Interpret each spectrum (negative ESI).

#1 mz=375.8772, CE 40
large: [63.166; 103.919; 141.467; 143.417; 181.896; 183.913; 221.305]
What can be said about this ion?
Likely inorganic or metal-containing ion. This scan alone may not settle the call. The spectrum may be mixed. Observed at 4.2 min.

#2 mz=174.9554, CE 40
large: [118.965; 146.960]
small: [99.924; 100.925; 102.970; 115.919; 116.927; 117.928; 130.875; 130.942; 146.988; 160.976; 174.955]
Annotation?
Reads as calcium adduct ion (CaC3H3O6-). Observed at 4.1 min.

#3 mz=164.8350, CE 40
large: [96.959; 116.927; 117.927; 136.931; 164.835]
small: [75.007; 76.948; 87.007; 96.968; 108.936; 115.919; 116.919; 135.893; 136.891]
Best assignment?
Likely inorganic or metal-containing ion. The spectrum may be mixed. Observed at 4.2 min.

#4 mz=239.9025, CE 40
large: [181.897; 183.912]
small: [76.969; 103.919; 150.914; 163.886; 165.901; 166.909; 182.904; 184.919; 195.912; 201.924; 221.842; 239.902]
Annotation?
Likely inorganic or metal-containing ion. Observed at 4.2 min.

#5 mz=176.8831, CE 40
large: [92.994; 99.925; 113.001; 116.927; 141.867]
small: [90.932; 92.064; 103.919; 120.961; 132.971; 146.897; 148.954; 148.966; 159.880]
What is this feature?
Likely inorganic or metal-containing ion. The spectrum may be mixed. Observed at 4.1 min.

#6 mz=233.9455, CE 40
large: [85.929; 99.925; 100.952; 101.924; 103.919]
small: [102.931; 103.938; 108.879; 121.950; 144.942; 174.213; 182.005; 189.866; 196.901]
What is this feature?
Likely inorganic or metal-containing ion. The spectrum may be mixed. Observed at 4.1 min.

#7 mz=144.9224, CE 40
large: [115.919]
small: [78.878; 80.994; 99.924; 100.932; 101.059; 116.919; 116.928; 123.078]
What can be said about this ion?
Likely inorganic or metal-containing ion. Observed at 4.2 min.

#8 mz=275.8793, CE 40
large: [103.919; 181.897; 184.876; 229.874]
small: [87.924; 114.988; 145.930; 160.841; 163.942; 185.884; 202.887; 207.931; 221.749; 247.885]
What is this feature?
Likely inorganic or metal-containing ion. Observed at 4.2 min.

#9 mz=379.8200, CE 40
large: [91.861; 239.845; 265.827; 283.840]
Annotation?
Likely inorganic or metal-containing ion. Observed at 4.1 min.

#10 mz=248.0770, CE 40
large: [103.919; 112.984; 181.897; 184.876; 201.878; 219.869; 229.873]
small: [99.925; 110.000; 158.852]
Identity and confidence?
Likely inorganic or metal-containing ion. This scan alone may not settle the call. The spectrum may be mixed. Observed at 4.1 min.

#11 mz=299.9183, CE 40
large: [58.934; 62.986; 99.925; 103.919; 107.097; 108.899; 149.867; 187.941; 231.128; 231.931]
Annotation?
Likely inorganic or metal-containing ion. Observed at 4.2 min.

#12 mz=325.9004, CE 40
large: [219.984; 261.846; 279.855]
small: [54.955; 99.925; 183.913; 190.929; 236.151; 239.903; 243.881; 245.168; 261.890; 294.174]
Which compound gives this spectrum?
Likely inorganic or metal-containing ion. The spectrum may be mixed. Observed at 4.2 min.

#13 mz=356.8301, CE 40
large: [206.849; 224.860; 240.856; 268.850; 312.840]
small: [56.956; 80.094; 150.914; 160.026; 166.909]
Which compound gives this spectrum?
Likely inorganic or metal-containing ion. Observed at 4.2 min.

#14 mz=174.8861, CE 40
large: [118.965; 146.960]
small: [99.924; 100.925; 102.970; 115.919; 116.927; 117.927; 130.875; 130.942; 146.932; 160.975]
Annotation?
Likely inorganic or metal-containing ion. The spectrum may be mixed. Observed at 4.2 min.

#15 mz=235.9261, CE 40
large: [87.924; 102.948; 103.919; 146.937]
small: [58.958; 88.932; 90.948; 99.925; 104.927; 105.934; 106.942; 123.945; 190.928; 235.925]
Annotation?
Likely inorganic or metal-containing ion. Observed at 4.2 min.

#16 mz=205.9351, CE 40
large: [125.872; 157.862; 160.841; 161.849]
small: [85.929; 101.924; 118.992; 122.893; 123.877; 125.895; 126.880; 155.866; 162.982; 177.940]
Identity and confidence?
Likely inorganic or metal-containing ion. The spectrum may be mixed. Observed at 4.1 min.

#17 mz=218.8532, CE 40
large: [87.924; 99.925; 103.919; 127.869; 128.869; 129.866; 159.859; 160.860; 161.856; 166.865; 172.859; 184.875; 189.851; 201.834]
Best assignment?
Likely inorganic or metal-containing ion. The spectrum may be mixed. Observed at 4.2 min.

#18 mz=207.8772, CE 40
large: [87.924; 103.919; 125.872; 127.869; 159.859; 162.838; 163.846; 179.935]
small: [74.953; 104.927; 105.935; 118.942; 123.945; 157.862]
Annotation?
Likely inorganic or metal-containing ion. The spectrum may be mixed. Observed at 4.1 min.

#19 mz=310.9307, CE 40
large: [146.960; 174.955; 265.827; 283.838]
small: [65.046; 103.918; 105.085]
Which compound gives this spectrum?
Likely inorganic or metal-containing ion. Observed at 4.2 min.

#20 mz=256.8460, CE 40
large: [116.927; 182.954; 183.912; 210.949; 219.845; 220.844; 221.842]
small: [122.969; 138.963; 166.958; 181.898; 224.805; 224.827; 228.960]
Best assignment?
Likely inorganic or metal-containing ion. The spectrum may be mixed. Observed at 4.1 min.

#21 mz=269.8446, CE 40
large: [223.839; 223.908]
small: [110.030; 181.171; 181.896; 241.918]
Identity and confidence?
Likely inorganic or metal-containing ion. The spectrum may be mixed. Observed at 4.1 min.

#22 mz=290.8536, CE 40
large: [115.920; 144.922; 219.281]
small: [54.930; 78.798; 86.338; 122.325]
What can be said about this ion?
Likely inorganic or metal-containing ion. This scan alone may not settle the call. Observed at 4.2 min.

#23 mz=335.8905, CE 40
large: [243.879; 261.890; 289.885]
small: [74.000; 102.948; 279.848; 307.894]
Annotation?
Likely inorganic or metal-containing ion. Observed at 4.2 min.

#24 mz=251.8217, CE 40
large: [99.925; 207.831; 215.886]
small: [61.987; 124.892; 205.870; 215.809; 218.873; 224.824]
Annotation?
Likely inorganic or metal-containing ion. The spectrum may be mixed. Observed at 4.1 min.

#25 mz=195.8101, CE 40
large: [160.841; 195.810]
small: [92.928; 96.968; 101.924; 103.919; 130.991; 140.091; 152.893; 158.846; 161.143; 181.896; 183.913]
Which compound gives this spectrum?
Likely inorganic or metal-containing ion. Observed at 4.2 min.

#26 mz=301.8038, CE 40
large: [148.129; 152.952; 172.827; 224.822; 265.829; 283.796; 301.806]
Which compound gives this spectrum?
Likely inorganic or metal-containing ion. The spectrum may be mixed. Observed at 4.1 min.

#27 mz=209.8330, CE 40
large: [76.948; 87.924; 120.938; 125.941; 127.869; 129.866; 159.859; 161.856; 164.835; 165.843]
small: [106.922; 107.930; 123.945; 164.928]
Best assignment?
Likely inorganic or metal-containing ion. Observed at 4.2 min.

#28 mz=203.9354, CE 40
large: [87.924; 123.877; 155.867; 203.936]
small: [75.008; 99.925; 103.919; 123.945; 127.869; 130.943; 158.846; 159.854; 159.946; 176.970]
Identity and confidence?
Likely inorganic or metal-containing ion. The spectrum may be mixed. Observed at 4.2 min.

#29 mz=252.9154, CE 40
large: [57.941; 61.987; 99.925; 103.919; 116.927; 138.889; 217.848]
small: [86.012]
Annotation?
Likely inorganic or metal-containing ion. The spectrum may be mixed. Observed at 4.2 min.

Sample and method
Species: Edwardsiella tarda
Acquired on: Agilent 6470A
Material: Bacterial cells
Time: 5 h
Treatment: exogenous L-arginine
Strain: ATCC 15947
Medium: M9 minimal medium
Sample metadata: chromatography: Normal phase; Agilent ZORBAX Eclipse Plus C18 (100 x 2.1 mm, 3.5 µm)
Study: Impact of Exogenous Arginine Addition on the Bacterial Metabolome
